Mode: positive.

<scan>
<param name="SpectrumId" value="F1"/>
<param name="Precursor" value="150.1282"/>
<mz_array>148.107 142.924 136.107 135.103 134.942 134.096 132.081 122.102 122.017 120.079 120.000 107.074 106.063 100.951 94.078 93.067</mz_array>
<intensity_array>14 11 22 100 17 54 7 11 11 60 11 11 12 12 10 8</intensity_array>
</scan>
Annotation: The ion is C10H16N+. Likely class: Pyridines and derivatives. A better scan would help confirm this. (p = 0.97). RT = 1.0 min

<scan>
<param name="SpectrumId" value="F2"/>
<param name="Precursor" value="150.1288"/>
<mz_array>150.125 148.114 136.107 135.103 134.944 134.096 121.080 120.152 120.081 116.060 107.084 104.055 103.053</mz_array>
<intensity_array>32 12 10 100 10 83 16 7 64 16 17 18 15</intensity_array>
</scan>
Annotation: Tentative composition C10H16N+. A better scan would help confirm this. (p = 0.73). RT = 1.0 min

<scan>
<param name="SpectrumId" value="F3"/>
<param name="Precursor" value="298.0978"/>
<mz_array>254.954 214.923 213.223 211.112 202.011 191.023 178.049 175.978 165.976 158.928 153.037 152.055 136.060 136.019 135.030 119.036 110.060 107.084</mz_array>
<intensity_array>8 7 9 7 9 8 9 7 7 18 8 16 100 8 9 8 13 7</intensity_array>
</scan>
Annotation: C11H16N5O3S+; most likely C11H15N5O3S as [M+H]+. No structure assigned. A better scan would help confirm this. (p = 0.71). RT = 2.3 min

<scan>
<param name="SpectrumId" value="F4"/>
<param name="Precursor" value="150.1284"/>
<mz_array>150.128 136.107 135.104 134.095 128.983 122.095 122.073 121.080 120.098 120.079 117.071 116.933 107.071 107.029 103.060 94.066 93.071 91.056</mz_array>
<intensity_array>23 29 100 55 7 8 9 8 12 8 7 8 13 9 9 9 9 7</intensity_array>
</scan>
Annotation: Tentative composition C10H16N+. A better scan would help confirm this. (p = 0.87). RT = 2.7 min

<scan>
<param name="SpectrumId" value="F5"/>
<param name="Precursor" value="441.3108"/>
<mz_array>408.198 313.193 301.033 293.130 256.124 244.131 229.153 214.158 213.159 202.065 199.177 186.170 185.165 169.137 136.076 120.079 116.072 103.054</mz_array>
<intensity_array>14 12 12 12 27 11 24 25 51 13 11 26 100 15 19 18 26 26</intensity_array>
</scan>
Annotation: C22H41N4O5+; most likely C22H40N4O5 as [M+H]+. No structure assigned. A better scan would help confirm this. (p = 0.89). RT = 3.5 min

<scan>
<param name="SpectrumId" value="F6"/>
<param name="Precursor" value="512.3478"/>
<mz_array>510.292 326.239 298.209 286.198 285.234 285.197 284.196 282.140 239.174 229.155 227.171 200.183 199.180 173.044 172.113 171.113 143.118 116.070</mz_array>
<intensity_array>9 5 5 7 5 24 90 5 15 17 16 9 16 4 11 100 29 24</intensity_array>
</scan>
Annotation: C25H46N5O6+; most likely C25H45N5O6 as [M+H]+. No structure assigned. A better scan would help confirm this. (p = 0.82). RT = 3.6 min

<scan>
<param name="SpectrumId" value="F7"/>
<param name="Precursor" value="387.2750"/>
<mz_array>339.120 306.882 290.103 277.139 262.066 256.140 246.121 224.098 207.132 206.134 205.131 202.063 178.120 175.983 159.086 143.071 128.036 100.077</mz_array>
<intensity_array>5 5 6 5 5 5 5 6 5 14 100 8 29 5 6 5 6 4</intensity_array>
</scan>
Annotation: The ion is C20H36N4NaO2+. A better scan would help confirm this. (p = 0.94). RT = 3.6 min

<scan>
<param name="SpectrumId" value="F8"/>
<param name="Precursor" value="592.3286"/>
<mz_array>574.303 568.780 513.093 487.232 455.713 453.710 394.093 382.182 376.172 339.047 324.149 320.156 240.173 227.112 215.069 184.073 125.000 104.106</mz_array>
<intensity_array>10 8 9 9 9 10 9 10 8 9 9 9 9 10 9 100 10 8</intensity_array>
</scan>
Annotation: Tentative composition C28H51NO10P+. (p = 0.57). RT = 4.2 min.
Ranked candidates for C28H50NO10P [M+H]+: 0.32 2-(prostaglandin H2)-glycero-3-phosphocholine, CCCCCC(O)C=CC1C2CC(OO2)C1CC=CCCCC(=O)OC(CO)COP(=O)([O-])OCC[N+](C)(C)C; 0.18 2-(prostaglandin E2)-glycero-3-phosphocholine, CCCCCC(O)C=CC1C(O)CC(=O)C1CC=CCCCC(=O)OC(CO)COP(=O)([O-])OCC[N+](C)(C)C; 0.50 other

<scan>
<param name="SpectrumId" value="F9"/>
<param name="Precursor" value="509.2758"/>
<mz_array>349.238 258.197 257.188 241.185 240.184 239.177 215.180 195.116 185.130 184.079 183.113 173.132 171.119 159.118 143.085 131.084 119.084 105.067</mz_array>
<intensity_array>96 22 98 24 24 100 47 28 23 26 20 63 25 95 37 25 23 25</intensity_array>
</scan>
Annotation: Tentative composition C27H41O9+. (p = 0.71). RT = 5.1 min

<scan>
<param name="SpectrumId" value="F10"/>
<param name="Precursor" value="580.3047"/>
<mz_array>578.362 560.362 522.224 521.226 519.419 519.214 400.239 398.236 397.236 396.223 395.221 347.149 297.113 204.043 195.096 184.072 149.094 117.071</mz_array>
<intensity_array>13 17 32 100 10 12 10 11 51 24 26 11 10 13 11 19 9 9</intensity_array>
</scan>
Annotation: Tentative composition C28H48NNaO8P+. This ion alone may not settle the call. (p = 0.57). RT = 5.1 min

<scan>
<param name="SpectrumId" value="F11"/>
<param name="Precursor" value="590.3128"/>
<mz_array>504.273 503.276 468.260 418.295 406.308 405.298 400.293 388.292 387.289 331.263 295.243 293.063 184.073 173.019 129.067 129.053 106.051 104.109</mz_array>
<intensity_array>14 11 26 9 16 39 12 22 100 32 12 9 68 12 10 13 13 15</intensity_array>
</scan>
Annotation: Fragment formulas: 405.298 C25H41O4+, 387.289 C25H39O3+, 331.263 C22H35O2+, 184.073 C5H15NO4P+. Tentatively the lipid PS 22:3 (C28H48NO10P, [M+H]+). (p = 0.57). RT = 5.6 min

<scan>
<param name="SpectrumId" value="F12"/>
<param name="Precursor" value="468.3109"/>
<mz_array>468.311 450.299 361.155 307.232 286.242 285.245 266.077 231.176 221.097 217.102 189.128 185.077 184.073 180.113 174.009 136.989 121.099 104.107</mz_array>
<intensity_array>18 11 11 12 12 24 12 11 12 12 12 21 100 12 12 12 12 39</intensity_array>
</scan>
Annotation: Tentative composition C22H47NO7P+. Likely class: Glycerophospholipids. (p = 0.90). RT = 5.7 min

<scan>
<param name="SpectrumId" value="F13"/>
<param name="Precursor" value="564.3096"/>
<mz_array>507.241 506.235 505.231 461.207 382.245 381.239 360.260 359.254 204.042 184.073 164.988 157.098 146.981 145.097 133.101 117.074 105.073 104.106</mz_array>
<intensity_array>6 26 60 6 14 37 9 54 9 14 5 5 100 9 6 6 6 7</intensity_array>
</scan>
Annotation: Likely the lipid LPC 20:5 (C28H48NO7P, [M+Na]+). (p = 0.80). RT = 5.8 min

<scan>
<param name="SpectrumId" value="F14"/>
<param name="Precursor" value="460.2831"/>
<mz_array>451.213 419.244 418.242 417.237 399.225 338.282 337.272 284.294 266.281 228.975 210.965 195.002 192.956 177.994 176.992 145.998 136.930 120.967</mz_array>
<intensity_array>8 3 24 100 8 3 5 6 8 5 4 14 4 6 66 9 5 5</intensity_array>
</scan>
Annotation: C21H44NNaO6P+; most likely C21H44NO6P as [M+Na]+. No structure assigned. A better scan would help confirm this. (p = 0.82). RT = 6.4 min

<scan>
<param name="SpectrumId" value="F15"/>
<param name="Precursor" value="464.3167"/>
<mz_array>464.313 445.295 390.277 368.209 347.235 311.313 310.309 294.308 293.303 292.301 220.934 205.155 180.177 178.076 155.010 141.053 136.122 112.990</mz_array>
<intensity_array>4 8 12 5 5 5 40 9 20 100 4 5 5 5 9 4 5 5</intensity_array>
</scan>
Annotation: Tentative composition C23H47NO6P+. A better scan would help confirm this. (p = 0.87). RT = 6.5 min

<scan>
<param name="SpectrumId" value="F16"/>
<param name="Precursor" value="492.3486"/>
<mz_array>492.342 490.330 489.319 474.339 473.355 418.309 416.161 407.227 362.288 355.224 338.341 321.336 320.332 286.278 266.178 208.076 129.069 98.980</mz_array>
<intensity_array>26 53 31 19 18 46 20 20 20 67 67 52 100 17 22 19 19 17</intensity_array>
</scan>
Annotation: Tentative composition C25H51NO6P+. A better scan would help confirm this. (p = 0.75). RT = 7.1 min

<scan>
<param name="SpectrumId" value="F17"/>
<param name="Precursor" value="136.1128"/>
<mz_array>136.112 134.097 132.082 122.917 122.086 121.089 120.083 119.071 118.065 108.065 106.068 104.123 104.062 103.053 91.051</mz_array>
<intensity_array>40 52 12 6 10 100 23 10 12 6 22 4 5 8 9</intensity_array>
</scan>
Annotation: The ion is C9H14N+. RT = 7.2 min

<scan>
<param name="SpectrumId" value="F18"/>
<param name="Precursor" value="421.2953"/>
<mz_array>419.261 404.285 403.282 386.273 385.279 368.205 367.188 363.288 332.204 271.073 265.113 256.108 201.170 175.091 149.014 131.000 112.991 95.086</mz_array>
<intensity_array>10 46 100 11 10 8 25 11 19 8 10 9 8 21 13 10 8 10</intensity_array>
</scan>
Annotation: Tentative composition C25H41O5+. Much of the strong signal is not assigned to this ion. RT = 7.3 min

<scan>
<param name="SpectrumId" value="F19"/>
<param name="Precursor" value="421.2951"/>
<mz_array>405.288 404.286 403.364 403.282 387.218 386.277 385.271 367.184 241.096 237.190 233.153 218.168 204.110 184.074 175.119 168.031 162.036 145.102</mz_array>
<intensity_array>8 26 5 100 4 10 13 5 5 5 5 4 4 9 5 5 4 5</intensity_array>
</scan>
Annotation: Tentative composition C25H41O5+. A better scan would help confirm this. (p = 0.79). RT = 7.3 min

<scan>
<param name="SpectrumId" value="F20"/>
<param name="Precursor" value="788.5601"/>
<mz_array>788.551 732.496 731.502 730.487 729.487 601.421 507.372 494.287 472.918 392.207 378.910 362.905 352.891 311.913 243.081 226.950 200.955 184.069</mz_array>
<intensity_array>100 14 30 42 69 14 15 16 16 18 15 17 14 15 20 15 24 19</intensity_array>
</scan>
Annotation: Tentatively the lipid PC O-36:5 (C44H80NO7P, [M+Na]+). This ion alone may not settle the call. (p = 0.66). RT = 8.8 min

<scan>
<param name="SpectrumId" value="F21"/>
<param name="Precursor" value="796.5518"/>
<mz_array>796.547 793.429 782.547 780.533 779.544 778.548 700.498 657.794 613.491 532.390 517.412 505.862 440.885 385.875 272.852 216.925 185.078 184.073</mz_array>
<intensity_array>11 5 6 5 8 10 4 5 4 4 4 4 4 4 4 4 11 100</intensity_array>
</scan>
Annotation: C44H79NO9P+; most likely C44H78NO9P as [M+H]+. No structure assigned. (p = 0.74). RT = 8.8 min

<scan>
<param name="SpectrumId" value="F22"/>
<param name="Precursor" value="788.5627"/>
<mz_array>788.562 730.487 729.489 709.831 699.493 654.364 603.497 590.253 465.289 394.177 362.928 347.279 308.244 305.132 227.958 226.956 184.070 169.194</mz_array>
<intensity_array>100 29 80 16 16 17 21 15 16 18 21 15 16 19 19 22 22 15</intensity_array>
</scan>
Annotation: Tentative composition C44H80NNaO7P+. This ion alone may not settle the call. RT = 8.9 min

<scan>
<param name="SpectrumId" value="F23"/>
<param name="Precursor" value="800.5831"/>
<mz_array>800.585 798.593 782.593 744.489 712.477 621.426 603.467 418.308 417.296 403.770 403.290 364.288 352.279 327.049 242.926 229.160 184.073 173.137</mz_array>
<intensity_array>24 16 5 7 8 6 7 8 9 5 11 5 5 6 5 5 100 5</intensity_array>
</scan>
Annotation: Tentatively the lipid PC 36:3;O (C44H82NO9P, [M+H]+). (p = 0.57). RT = 9.0 min

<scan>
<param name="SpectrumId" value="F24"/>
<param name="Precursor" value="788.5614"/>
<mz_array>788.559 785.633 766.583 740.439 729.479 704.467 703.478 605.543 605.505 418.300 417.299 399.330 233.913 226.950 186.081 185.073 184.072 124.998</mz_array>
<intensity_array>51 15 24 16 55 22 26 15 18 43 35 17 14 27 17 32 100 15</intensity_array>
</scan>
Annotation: Tentative composition C44H80NNaO7P+. This ion alone may not settle the call. (p = 0.58). RT = 9.1 min

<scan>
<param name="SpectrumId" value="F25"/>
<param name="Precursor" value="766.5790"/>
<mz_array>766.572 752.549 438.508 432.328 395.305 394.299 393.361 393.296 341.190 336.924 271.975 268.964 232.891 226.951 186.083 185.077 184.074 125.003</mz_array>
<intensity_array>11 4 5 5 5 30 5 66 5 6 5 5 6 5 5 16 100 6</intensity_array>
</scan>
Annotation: Tentative composition C44H81NO7P+. Likely class: Glycerophospholipids. (p = 0.80). RT = 9.2 min

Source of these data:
Species: Acropora yongei
Mass spectrometer: maXis
Material: coral tissue extract
Extract: 70% methanol
Method: C18 UPLC, positive ESI, maXis Q-TOF
Title: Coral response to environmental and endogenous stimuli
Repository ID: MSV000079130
